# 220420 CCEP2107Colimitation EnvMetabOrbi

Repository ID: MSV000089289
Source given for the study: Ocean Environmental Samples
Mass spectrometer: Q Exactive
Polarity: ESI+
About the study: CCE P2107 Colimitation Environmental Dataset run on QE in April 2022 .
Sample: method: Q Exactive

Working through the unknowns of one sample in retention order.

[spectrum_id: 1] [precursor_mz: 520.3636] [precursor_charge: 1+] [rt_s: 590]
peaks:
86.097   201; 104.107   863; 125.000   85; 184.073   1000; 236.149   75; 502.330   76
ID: Candidate ion formulas, none certain: C30H50NO6+ 0.86. Assuming C30H50NO6+: main product ions: 236.149 C10H22NO5+, 104.107 C5H14NO+, 86.097 C5H12N+.

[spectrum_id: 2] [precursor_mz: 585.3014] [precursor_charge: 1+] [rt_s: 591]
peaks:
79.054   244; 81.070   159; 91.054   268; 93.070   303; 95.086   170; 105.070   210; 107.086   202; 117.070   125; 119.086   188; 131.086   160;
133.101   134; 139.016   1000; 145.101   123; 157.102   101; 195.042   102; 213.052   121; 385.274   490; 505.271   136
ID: Low-mass fragments fit 157.102 C12H13+, 145.101 C11H13+, 133.101 C10H13+, 131.086 C10H11+, 119.086 C9H11+, 117.070 C9H9+, 107.086 C8H11+, 105.070 C8H9+, 95.086 C7H11+, 93.070 C7H9+, 91.054 C7H7+, 81.070 C6H9+, 79.054 C6H7+. Commonly read as 91.054 (benzyl or tropylium), though other structures fit.

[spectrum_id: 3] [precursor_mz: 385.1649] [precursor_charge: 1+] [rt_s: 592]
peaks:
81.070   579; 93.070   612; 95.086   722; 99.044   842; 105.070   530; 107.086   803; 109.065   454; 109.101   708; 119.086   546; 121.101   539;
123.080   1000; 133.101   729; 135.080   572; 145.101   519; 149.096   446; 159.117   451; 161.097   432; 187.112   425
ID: Ion formula C22H25O6+; adduct and structure open. This scan alone may not settle the call.
Assigned peaks: 81.070: C6H9+ | 93.070: C7H9+ | 95.086: C7H11+ | 99.044: C5H7O2+ | 105.070: C8H9+ | 107.086: C8H11+ | 109.065: C7H9O+ | 109.101: C8H13+ | 119.086: C9H11+ | 121.101: C9H13+ | 123.080: C8H11O+ | 133.101: C10H13+ | 135.080: C9H11O+ | 145.101: C11H13+ | 149.096: C10H13O+ | 159.117: C12H15+ | 161.097: C11H13O+ | 187.112: C13H15O+

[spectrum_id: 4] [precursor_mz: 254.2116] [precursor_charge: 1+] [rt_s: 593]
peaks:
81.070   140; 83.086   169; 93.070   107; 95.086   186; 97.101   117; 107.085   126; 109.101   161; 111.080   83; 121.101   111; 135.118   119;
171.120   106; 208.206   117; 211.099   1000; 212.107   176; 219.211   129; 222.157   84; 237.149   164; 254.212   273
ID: Ion formula C15H28NO2+; adduct and structure open.

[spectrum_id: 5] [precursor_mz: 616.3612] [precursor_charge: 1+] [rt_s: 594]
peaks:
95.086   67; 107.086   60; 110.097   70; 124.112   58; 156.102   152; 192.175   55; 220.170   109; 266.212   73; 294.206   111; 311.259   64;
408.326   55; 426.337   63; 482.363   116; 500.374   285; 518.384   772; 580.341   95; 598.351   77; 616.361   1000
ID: Mass differences fit H2O to 598.351, 2 H2O to 580.341, H3PO4 to 518.384. Low-mass fragments fit 156.102 C8H14NO2+, 124.112 C8H14N+, 110.097 C7H12N+, 107.086 C8H11+, 95.086 C7H11+. Candidate ion formulas, none certain: C33H55KNO7+ 0.27.

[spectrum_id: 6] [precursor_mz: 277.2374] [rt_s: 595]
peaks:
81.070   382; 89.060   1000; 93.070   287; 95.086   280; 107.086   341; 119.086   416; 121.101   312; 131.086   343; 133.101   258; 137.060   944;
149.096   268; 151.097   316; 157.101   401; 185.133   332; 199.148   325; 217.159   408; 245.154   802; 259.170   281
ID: [M+H]+ of C15H32O4; a weak lead is 2-[2-(2-nonoxyethoxy)ethoxy]ethanol, CCCCCCCCCOCCOCCOCCO or something close to it.

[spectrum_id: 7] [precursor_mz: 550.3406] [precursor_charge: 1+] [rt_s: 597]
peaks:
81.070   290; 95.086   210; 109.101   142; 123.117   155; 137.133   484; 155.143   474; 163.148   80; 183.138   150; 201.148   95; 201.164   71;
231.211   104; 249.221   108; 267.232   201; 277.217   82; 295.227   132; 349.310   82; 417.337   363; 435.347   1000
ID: Likely formula C27H48O8S ([M+NH4]+, ion C27H52NO8S+).
Assigned peaks: 81.070: C6H9+ | 95.086: C7H11+ | 109.101: C8H13+ | 123.117: C9H15+ | 137.133: C10H17+ | 155.143: C10H19O+ | 163.148: C12H19+ | 183.138: C11H19O2+ | 201.148: C11H21O3+ | 201.164: C15H21+ | 231.211: C17H27+ | 249.221: C17H29O+ | 267.232: C17H31O2+ | 277.217: C18H29O2+ | 295.227: C18H31O3+ | 349.310: C23H41O2+

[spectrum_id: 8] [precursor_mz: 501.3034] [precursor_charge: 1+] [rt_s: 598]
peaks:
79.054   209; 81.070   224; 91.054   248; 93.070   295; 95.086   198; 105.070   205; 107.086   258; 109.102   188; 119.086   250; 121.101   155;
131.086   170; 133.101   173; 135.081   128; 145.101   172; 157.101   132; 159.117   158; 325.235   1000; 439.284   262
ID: Low-mass fragments fit 159.117 C12H15+, 157.101 C12H13+, 145.101 C11H13+, 135.081 C9H11O+, 133.101 C10H13+, 131.086 C10H11+, 121.101 C9H13+, 119.086 C9H11+, 109.102 C8H13+, 107.086 C8H11+, 105.070 C8H9+, 95.086 C7H11+, 93.070 C7H9+, 91.054 C7H7+, 81.070 C6H9+, 79.054 C6H7+. Commonly read as 91.054 (benzyl or tropylium), though other structures fit. Candidate ion formulas, none certain: C24H46NaO9+ 0.32.

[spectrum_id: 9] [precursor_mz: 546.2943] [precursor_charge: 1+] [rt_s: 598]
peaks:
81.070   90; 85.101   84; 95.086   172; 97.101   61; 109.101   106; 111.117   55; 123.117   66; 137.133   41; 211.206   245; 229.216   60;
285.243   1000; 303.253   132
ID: A weak lead: SQMG 14:0, C23H44O11S, [M+NH4]+.
Assigned peaks: 81.070: C6H9+ | 85.101: C6H13+ | 95.086: C7H11+ | 97.101: C7H13+ | 109.101: C8H13+ | 111.117: C8H15+ | 123.117: C9H15+ | 137.133: C10H17+ | 211.206: C14H27O+ | 229.216: C14H29O2+ | 285.243: C17H33O3+ | 303.253: C17H35O4+

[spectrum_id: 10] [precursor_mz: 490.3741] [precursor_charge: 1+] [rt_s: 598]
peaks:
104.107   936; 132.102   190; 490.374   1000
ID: Likely LDGCC 16:0, CCCCCCCCCCCCCCCC(=O)OCC(O)COC(OCC[N+](C)(C)C)C(=O)[O-] or a close isomer (C26H51NO7, [M+H]+).
Chance of each structure for C26H51NO7 [M+H]+: 0.84 LDGCC 16:0, CCCCCCCCCCCCCCCC(=O)OCC(O)COC(OCC[N+](C)(C)C)C(=O)[O-] | 0.16 other
Assigned peaks: 104.107: C5H14NO+ | 132.102: C6H14NO2+ | 490.374: C26H52NO7+ precursor

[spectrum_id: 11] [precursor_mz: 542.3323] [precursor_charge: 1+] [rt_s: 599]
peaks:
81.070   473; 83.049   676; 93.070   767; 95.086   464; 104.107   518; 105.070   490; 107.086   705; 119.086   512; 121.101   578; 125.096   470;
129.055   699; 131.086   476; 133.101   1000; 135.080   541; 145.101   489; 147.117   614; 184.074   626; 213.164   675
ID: Candidate ion formulas, none certain: C28H48NO9+ 0.81. Assuming C28H48NO9+: main product ions: 213.164 C16H21+, 147.117 C11H15+, 145.101 C11H13+, 135.080 C9H11O+, 133.101 C10H13+, 131.086 C10H11+, 129.055 C6H9O3+, 125.096 C8H13O+, 121.101 C9H13+, 119.086 C9H11+, 107.086 C8H11+, 105.070 C8H9+, 95.086 C7H11+, 93.070 C7H9+, 83.049 C5H7O+, 81.070 C6H9+.

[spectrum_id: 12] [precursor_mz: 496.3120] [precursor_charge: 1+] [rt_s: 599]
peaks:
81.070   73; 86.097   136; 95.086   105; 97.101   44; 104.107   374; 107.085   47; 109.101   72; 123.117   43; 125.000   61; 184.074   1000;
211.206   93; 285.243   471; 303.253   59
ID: Low-mass fragments fit 109.101 C8H13+, 104.107 C5H14NO+, 95.086 C7H11+, 86.097 C5H12N+, 81.070 C6H9+. Commonly read as 104.107 (choline), though other structures fit.

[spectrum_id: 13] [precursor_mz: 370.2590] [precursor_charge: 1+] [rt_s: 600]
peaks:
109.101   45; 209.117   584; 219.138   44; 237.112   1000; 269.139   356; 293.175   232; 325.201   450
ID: Ion formula probably C20H36NO5+.
Assigned peaks: 109.101: C8H13+ | 209.117: C12H17O3+ | 269.139: C14H21O5+ | 293.175: C17H25O4+ | 325.201: C18H29O5+

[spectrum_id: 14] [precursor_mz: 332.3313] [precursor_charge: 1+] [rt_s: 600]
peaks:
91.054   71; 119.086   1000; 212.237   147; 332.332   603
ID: Likely dodecyl-[(4-ethylphenyl)methyl]-dimethylazanium, CCCCCCCCCCCC[N+](C)(C)Cc1ccc(CC)cc1 or a close isomer (C23H42N, [M]+). Class: Benzene and substituted derivatives.
Chance of each structure for C23H42N [M]+: 0.71 dodecyl-[(4-ethylphenyl)methyl]-dimethylazanium, CCCCCCCCCCCC[N+](C)(C)Cc1ccc(CC)cc1 | 0.29 other
Assigned peaks: 91.054: C7H7+ | 119.086: C9H11+ | 212.237: C14H30N+ | 332.332: C23H42N+ precursor

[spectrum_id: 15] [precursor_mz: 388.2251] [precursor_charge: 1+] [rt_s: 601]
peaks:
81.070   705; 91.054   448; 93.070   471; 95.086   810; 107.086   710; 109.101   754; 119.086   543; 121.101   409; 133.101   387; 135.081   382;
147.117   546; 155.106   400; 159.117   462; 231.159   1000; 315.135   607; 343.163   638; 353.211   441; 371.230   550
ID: Low-mass fragments fit 159.117 C12H15+, 147.117 C11H15+, 135.081 C9H11O+, 133.101 C10H13+, 121.101 C9H13+, 119.086 C9H11+, 109.101 C8H13+, 107.086 C8H11+, 95.086 C7H11+, 93.070 C7H9+, 91.054 C7H7+, 81.070 C6H9+. Commonly read as 91.054 (benzyl or tropylium), though other structures fit.
